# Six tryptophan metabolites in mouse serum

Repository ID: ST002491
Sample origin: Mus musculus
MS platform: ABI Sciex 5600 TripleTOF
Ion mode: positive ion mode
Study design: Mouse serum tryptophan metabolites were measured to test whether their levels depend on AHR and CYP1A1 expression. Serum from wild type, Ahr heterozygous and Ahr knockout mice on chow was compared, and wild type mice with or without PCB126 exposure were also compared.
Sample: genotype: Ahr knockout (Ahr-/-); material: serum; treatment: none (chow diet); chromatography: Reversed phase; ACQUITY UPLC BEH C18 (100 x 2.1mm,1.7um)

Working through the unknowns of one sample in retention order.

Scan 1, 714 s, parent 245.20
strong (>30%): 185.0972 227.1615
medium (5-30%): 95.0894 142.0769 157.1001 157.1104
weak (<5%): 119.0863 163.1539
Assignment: Reads as inorganic or metal-containing ion. A better scan would help confirm this.

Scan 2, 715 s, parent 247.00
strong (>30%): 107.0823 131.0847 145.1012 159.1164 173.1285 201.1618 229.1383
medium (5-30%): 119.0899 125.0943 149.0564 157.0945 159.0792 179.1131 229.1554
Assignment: No confident match or formula.

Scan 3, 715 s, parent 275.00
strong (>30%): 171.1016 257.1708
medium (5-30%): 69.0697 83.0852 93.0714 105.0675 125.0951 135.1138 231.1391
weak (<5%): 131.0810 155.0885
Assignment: Fragments with one fitting formula: 69.0697 C5H9+.

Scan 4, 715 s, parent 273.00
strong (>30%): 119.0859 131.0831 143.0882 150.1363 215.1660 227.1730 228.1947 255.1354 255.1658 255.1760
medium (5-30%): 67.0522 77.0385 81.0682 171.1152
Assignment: Reads as inorganic or metal-containing ion. A better scan would help confirm this.

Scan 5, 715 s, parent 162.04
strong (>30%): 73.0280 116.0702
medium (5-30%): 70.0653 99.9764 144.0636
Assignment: Fragments with one fitting formula: 73.0280 C3H5O2+.

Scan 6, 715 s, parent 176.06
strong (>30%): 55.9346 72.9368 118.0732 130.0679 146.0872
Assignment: Reads as inorganic or metal-containing ion. A better scan would help confirm this.

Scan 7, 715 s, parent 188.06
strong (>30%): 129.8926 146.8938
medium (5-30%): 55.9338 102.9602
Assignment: Reads as inorganic or metal-containing ion. A better scan would help confirm this.

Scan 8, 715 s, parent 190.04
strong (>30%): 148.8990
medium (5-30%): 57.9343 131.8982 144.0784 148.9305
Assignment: Reads as inorganic or metal-containing ion. A better scan would help confirm this.

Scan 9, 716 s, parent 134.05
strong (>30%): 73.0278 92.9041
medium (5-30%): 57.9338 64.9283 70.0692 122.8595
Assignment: Reads as inorganic or metal-containing ion. A better scan would help confirm this.

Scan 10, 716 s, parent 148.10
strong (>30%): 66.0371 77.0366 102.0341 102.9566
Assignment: Reads as inorganic or metal-containing ion. A better scan would help confirm this.

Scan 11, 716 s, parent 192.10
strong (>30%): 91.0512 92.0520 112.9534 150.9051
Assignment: Reads as inorganic or metal-containing ion. A better scan would help confirm this.

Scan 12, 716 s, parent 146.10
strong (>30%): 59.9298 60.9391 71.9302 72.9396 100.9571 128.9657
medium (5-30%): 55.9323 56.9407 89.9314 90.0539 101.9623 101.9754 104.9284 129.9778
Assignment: Reads as inorganic or metal-containing ion.

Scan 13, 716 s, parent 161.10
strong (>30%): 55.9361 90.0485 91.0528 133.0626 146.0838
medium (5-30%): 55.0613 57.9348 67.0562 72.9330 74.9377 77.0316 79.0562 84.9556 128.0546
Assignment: Reads as inorganic or metal-containing ion. A better scan would help confirm this.

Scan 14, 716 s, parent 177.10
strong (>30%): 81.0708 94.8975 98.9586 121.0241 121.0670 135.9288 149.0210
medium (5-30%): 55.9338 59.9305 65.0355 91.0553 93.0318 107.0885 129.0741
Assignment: Reads as inorganic or metal-containing ion. A better scan would help confirm this.

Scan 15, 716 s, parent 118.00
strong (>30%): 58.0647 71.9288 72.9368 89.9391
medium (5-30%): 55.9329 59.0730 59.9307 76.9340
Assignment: Reads as inorganic or metal-containing ion.
